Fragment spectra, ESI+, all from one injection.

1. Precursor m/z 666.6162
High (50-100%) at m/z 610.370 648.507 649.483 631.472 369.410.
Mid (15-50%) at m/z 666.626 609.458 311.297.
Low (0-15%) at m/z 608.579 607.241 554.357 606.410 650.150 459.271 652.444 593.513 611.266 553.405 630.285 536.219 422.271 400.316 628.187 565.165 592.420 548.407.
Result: Best ion formula, uncertain: C45H80NO2+. A better scan would help confirm this. Some main peaks are unassigned, so the spectrum may be mixed. Observed at 29.5 min.

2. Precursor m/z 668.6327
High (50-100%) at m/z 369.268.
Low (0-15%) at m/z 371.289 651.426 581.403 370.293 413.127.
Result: Best ion formula, uncertain: C45H82NO2+. A better scan would help confirm this. Some main peaks are unassigned, so the spectrum may be mixed. Observed at 29.1 min.

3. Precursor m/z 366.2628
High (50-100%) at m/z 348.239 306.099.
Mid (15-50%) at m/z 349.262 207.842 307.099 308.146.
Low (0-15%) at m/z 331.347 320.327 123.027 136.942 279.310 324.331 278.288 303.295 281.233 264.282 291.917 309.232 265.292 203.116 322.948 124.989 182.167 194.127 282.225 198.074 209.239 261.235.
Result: Best ion formula, uncertain: C21H36NO4+. Some main peaks are unassigned, so the spectrum may be mixed. Observed at 29.8 min.

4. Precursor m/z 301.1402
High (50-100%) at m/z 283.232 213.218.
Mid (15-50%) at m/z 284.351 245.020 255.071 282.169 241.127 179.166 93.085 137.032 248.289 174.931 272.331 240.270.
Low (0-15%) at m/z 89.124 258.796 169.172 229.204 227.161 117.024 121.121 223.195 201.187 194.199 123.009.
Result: Best ion formula, uncertain: C16H22NaO4+. A better scan would help confirm this. Some main peaks are unassigned, so the spectrum may be mixed. Observed at 29.5 min.

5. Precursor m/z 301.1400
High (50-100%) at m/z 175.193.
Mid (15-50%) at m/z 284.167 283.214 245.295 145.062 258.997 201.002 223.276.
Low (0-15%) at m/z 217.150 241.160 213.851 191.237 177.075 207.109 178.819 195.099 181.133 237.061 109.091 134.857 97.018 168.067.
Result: Best ion formula, uncertain: C16H22NaO4+. A better scan would help confirm this. Some main peaks are unassigned, so the spectrum may be mixed. Observed at 29.1 min.

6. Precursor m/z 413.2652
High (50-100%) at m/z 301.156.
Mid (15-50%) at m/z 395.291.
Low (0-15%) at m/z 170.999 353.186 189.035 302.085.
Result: Best ion formula, uncertain: C24H38NaO4+. A better scan would help confirm this. Some main peaks are unassigned, so the spectrum may be mixed. Observed at 29.6 min.

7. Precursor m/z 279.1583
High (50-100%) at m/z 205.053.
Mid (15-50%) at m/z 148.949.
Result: Best ion formula, uncertain: C16H23O4+. Some main peaks are unassigned, so the spectrum may be mixed. Observed at 29.2 min.

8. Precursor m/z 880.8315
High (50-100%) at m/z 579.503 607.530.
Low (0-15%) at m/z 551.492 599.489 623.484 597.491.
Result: Best ion formula, uncertain: C55H110NO6+. Some main peaks are unassigned, so the spectrum may be mixed. Observed at 29.2 min.

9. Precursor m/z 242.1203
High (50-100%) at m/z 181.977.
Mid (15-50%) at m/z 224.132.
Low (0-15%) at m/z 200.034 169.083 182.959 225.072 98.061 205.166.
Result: Best ion formula, uncertain: C12H20NO2S+. A better scan would help confirm this. Some main peaks are unassigned, so the spectrum may be mixed. Observed at 29.7 min.

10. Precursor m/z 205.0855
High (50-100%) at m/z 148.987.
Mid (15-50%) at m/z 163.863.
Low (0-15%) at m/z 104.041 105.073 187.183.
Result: Best ion formula, uncertain: C12H13O3+. A better scan would help confirm this. Some main peaks are unassigned, so the spectrum may be mixed. Observed at 29.5 min.

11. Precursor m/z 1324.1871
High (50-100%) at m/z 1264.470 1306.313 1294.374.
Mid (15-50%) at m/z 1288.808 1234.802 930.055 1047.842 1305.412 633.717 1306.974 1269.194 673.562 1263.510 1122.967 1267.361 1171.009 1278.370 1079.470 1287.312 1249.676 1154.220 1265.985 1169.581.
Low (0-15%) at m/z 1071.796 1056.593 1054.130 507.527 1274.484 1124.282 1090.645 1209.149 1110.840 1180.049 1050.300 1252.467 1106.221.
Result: The ion is C90H156NaO4+. Another ion of the same compound would help confirm this. Observed at 29.1 min.

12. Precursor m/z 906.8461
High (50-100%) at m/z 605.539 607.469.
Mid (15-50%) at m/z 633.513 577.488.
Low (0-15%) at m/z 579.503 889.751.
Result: Best ion formula, uncertain: C57H112NO6+. Estimated probability 0.70. Observed at 29.2 min.
Fragment ions: m/z 605.539 C38H71NO4+•

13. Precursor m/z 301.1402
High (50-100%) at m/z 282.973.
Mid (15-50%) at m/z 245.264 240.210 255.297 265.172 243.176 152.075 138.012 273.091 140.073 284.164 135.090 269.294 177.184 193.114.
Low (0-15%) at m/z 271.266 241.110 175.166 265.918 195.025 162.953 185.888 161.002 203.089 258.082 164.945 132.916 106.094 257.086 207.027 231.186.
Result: Best ion formula, uncertain: C16H22NaO4+. A better scan would help confirm this. Some main peaks are unassigned, so the spectrum may be mixed. Observed at 29.9 min.

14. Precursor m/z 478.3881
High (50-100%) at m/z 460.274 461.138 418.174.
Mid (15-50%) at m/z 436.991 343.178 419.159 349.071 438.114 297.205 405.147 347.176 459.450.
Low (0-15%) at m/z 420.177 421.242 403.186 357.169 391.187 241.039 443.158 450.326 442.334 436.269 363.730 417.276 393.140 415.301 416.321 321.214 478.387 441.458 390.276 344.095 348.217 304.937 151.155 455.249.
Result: Best ion formula, uncertain: C29H52NO4+. A better scan would help confirm this. Some main peaks are unassigned, so the spectrum may be mixed. Observed at 29.4 min.

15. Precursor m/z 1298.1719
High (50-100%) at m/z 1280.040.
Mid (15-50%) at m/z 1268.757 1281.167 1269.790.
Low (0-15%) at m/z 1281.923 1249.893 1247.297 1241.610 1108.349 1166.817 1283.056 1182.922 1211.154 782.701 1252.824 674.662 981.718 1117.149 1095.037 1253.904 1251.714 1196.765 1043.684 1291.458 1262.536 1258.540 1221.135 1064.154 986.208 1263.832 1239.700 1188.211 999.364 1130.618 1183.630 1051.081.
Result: Best ion formula, uncertain: C90H153O4+. Another ion of the same compound would help confirm this. Observed at 29.1 min.

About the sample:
Organism: Homo sapiens
MS platform: LTQ Velos ETD
Sample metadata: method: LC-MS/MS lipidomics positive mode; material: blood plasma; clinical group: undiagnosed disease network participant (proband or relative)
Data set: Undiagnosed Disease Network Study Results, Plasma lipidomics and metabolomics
